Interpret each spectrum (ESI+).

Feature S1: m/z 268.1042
86.0938=2; 119.0349=2; 120.0443=2; 130.0931=2; 132.1011=2; 133.0512=2; 136.0621=100 = C5H6N5+ protonated adenine; 137.0460=33 = C5H5N4O+; 138.0503=3; 138.0703=3; 151.0621=2; 152.0566=6 = C5H6N5O+; 161.0716=2; 268.1057=45 = C10H14N5O4+ precursor
Call: Likely Adenosine, Nc1ncnc2c1ncn2C1OC(CO)C(O)C1O (C10H13N5O4, [M+H]+). (p = 0.89). It comes off at 22 s.
Ranked candidates for C10H13N5O4 [M+H]+: Adenosine, Nc1ncnc2c1ncn2C1OC(CO)C(O)C1O (0.89); not listed (0.11)

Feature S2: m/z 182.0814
87.0428=4; 91.0548=4 = C7H7+ benzyl/tropylium; 95.0504=3; 96.0457=6; 97.9718=4; 119.0483=3 = C8H7O+ loss of CH5NO2; 123.0448=28 = C7H7O2+ loss of C2H5NO; 130.0874=3; 136.0760=68 = C8H10NO+ tyrosine immonium; 147.0455=5; 159.9710=8; 165.0560=50; 166.0590=4; 182.0800=100 = C9H12NO3+ precursor
Call: Best structure, with high confidence: Tyrosine, NC(Cc1ccc(O)cc1)C(=O)O (C9H11NO3, [M+H]+). This scan alone may not settle the call. (p = 0.91). It comes off at 22 s.
Ranked candidates for C9H11NO3 [M+H]+: Tyrosine, NC(Cc1ccc(O)cc1)C(=O)O (0.91); not listed (0.09)

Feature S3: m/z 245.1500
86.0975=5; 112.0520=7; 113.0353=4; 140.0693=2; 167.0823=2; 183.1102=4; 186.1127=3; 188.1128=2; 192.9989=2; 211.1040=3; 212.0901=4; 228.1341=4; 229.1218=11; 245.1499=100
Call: Best ion formula, uncertain: C11H21N2O4+. It comes off at 23 s.

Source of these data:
Organism or sample type: Mus musculus
Mass spectrometer: maXis
Preparation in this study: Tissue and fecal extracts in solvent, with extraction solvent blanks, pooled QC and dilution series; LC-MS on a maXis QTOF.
This injection: material: cecum; treatment: Streptococcus with saline
Title: CalTech murine model autism study
